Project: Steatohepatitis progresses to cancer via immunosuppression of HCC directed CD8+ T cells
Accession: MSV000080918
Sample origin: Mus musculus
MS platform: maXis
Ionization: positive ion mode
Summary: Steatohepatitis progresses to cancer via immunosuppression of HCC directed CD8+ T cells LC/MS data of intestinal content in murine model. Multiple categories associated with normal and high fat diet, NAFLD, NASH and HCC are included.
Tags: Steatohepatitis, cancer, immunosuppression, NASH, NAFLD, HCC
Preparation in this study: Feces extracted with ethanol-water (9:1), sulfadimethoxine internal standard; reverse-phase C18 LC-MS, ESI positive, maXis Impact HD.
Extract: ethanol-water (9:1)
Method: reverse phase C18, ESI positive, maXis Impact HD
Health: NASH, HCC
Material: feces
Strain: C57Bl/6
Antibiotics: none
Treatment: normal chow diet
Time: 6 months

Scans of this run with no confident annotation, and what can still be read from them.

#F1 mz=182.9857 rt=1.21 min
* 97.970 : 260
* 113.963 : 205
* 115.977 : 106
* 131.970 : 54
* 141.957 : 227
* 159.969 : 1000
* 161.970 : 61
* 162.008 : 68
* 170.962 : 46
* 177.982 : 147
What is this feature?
Reads as inorganic or metal-containing ion. Estimated probability 0.80.

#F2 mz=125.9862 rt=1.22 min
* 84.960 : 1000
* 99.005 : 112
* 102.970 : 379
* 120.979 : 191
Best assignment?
Reads as calcium adduct ion (CaC3H4NO2+). Estimated probability 0.89.

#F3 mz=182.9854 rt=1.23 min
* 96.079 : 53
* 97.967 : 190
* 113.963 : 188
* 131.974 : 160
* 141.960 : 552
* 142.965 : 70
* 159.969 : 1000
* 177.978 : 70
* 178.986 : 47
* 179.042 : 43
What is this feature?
Reads as inorganic or metal-containing ion. Estimated probability 0.80.

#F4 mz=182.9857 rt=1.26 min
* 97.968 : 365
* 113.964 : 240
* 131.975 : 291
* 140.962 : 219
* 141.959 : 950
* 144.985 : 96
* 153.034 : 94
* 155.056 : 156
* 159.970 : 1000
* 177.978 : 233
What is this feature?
Reads as inorganic or metal-containing ion. Estimated probability 0.80.

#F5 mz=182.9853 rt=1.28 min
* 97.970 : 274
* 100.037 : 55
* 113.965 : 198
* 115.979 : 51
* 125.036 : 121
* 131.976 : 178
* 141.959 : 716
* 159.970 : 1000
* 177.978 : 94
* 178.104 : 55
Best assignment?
Reads as inorganic or metal-containing ion. Estimated probability 0.80.

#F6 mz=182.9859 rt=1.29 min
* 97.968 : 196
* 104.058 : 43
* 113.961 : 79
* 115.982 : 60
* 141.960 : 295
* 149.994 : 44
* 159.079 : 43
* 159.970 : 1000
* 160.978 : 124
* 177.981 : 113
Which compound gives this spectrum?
Reads as inorganic or metal-containing ion. Estimated probability 0.80.

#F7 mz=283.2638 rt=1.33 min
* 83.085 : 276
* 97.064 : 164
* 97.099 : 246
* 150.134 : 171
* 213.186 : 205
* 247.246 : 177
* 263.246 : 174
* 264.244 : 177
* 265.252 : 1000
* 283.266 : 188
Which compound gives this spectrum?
Ion formula C18H35O2+; adduct and structure open.

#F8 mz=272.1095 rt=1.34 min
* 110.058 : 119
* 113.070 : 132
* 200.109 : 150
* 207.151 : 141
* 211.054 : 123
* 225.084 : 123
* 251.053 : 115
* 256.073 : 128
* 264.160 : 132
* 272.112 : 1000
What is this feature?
Tentative composition C10H19NNaO6+. Another ion of the same compound would help confirm this.

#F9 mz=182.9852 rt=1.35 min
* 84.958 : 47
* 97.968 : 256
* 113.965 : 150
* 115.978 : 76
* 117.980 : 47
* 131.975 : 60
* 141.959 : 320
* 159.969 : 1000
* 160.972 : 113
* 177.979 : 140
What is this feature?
Reads as inorganic or metal-containing ion. Estimated probability 0.80.

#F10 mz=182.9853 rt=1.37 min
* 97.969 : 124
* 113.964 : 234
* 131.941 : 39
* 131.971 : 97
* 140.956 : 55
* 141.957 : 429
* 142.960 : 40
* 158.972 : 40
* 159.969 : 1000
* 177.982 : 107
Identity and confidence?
Reads as inorganic or metal-containing ion. Estimated probability 0.80.

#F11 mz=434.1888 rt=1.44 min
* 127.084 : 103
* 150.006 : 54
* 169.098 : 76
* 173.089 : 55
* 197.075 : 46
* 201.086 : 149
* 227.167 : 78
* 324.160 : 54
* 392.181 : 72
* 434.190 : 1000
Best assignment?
Neutral losses: C2H2O to 392.181.

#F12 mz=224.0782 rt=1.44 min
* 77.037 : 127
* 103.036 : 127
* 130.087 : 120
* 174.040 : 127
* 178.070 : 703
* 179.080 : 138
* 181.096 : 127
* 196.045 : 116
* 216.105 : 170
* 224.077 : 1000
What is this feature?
Tentative composition C8H10N5O3+. A better scan would help confirm this.

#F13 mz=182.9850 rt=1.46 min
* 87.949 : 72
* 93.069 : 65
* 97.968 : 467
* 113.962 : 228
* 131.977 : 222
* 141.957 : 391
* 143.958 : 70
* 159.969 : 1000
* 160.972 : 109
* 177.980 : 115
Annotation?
Reads as inorganic or metal-containing ion. Estimated probability 0.80.

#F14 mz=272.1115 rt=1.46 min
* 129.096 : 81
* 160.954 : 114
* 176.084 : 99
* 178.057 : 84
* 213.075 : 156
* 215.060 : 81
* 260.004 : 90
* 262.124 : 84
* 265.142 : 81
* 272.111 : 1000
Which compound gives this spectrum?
Tentative composition C10H19NNaO6+. Another ion of the same compound would help confirm this.

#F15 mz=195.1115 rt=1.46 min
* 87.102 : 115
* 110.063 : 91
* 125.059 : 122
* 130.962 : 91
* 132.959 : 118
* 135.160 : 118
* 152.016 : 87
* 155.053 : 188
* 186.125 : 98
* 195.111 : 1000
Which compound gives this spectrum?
Tentative composition C10H15N2O2+. A better scan would help confirm this.

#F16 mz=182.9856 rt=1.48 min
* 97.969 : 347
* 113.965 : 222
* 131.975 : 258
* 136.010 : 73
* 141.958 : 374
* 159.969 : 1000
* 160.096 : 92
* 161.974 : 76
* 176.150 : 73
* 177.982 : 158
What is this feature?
Reads as inorganic or metal-containing ion. Estimated probability 0.80.

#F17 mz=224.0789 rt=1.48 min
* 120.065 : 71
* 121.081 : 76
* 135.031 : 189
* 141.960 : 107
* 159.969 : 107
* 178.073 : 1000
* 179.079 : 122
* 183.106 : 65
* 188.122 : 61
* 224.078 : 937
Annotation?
Ion C8H10N5O3+, likely [M+H]+ of C8H9N5O3; structure open. A better scan would help confirm this. Estimated probability 0.77.
Peak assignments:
224.078 C8H10N5O3+ precursor
178.073 C7H8N5O+ loss of CH2O2
135.031 C5H3N4O+ loss of C3H7NO2
Possible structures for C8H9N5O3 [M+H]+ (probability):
N2-Carboxyethyl-guanine, O=C(O)CCNc1nc2nc[nH]c2c(=O)[nH]1 0.22
2-[(6-oxo-1,7-dihydropurin-2-yl)amino]propanoic acid, CC(Nc1nc2nc[nH]c2c(=O)[nH]1)C(=O)O 0.04
not listed 0.74

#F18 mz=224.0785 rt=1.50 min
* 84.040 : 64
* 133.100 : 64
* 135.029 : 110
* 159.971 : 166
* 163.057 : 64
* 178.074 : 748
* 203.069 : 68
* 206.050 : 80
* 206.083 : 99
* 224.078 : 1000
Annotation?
Ion C8H10N5O3+, likely [M+H]+ of C8H9N5O3; structure open. A better scan would help confirm this. Estimated probability 0.79.
Peak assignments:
224.078 C8H10N5O3+ precursor
178.074 C7H8N5O+ loss of CH2O2
135.029 C5H3N4O+ loss of C3H7NO2
Possible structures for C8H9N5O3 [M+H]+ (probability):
N2-Carboxyethyl-guanine, O=C(O)CCNc1nc2nc[nH]c2c(=O)[nH]1 0.22
2-[(6-oxo-1,7-dihydropurin-2-yl)amino]propanoic acid, CC(Nc1nc2nc[nH]c2c(=O)[nH]1)C(=O)O 0.04
not listed 0.74

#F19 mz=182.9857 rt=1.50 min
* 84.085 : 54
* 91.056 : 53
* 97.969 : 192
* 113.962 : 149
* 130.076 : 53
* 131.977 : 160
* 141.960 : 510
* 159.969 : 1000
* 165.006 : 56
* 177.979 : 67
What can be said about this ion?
Reads as inorganic or metal-containing ion. Estimated probability 0.80.

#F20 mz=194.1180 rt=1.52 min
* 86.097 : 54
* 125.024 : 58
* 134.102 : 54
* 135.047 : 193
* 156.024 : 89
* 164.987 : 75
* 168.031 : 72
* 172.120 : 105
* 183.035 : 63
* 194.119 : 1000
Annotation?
Ion formula C11H16NO2+; adduct and structure open. A better scan would help confirm this.

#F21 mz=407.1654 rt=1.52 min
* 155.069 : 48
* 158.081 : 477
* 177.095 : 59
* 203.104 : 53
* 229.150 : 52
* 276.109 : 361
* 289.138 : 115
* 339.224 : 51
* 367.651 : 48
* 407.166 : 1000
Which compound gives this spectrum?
No annotation.

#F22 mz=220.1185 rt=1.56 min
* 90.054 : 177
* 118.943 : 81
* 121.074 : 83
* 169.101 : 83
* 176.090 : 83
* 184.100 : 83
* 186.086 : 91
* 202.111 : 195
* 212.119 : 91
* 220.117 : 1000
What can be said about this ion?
Ion formula C9H18NO5+; adduct and structure open. A better scan would help confirm this.

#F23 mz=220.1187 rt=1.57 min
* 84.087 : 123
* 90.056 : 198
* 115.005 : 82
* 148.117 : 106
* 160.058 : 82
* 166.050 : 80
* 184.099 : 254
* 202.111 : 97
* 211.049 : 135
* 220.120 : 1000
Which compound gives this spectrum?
Ion C9H18NO5+, likely [M+H]+ of C9H17NO5; structure open.

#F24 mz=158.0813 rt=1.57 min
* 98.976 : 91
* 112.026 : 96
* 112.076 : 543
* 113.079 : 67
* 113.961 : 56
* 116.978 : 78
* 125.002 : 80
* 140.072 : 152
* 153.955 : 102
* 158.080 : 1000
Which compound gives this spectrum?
Tentatively N-acetylproline, CC(=O)N1CCCC1C(=O)O (C7H11NO3, [M+H]+). Estimated probability 0.53.
Peak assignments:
158.080 C7H12NO3+ precursor
140.072 C7H10NO2+ loss of H2O
112.076 C6H10NO+ loss of CH2O2
Possible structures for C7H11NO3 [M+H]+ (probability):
N-acetylproline, CC(=O)N1CCCC1C(=O)O 0.53
not listed 0.47

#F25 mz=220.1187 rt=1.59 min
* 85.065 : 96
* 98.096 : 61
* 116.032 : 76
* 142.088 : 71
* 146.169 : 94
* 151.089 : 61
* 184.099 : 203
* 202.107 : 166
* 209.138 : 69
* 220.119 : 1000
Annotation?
Tentative composition C9H18NO5+.

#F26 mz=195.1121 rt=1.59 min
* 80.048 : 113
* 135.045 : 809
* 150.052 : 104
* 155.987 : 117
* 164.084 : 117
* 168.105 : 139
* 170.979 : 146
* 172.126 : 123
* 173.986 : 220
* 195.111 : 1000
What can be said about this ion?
Tentative composition C10H15N2O2+. A better scan would help confirm this. Estimated probability 0.85.
Peak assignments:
195.111 C10H15N2O2+ precursor
135.045 C8H7O2+ loss of C2H8N2
80.048 C5H6N+

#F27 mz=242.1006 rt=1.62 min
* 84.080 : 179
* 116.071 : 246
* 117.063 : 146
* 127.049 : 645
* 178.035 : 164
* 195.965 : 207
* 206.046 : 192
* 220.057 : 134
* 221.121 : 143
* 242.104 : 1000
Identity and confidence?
Tentative composition C11H16NO5+. A better scan would help confirm this.

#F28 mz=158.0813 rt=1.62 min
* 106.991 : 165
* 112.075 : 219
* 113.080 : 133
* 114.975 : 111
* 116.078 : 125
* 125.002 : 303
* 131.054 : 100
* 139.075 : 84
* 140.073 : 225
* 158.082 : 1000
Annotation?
Tentative composition C7H12NO3+.

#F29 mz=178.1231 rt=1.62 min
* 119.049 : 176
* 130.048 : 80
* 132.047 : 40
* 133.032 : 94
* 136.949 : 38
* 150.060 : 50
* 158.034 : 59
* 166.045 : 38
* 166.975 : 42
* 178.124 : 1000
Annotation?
Tentative composition C11H16NO+. A better scan would help confirm this.

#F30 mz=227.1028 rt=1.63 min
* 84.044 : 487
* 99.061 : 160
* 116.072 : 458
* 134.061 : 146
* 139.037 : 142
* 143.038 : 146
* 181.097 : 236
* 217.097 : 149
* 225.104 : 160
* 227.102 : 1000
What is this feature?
Ion C10H15N2O4+, likely [M+H]+ of C10H14N2O4; structure open.

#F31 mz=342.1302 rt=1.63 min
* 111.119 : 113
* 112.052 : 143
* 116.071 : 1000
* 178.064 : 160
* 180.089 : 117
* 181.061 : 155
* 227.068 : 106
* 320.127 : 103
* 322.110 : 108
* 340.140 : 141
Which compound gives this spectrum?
Small ions: 116.071 C5H10NO2+.

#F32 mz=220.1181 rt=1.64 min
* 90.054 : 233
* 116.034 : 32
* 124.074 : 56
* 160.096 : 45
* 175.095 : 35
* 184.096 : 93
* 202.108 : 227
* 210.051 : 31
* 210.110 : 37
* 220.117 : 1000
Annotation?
Tentatively pantothenic acid, CC(C)(CO)C(O)C(=O)NCCC(=O)O (C9H17NO5, [M+H]+). Estimated probability 0.58.
Peak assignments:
220.117 C9H18NO5+ precursor
202.108 C9H16NO4+ loss of H2O
184.096 C9H14NO3+ loss of 2 H2O
175.095 C8H15O4+ loss of CH3NO
160.096 C7H14NO3+ loss of C2H4O2
116.034 C4H6NO3+
90.054 C3H8NO2+
Possible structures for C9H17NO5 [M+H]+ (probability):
pantothenic acid, CC(C)(CO)C(O)C(=O)NCCC(=O)O 0.58
3-(4,6-dihydroxyhexanoylamino)propanoic acid, O=C(O)CCNC(=O)CCC(O)CCO 0.03
not listed 0.39

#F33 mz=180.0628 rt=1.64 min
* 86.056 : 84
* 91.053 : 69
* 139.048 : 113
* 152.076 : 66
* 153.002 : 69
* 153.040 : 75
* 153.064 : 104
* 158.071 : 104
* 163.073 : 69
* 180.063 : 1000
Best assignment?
Tentative composition C7H11NNaO3+. Another ion of the same compound would help confirm this.

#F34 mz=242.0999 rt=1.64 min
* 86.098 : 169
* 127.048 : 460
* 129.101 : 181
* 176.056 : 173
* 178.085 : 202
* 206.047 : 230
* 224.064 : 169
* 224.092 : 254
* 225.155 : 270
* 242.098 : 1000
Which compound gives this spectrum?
Neutral losses: CH2O2 + H2O to 178.085. Small ions: 86.098 C5H12N+. Commonly read as 86.098 (leucine or isoleucine immonium), though other structures fit.
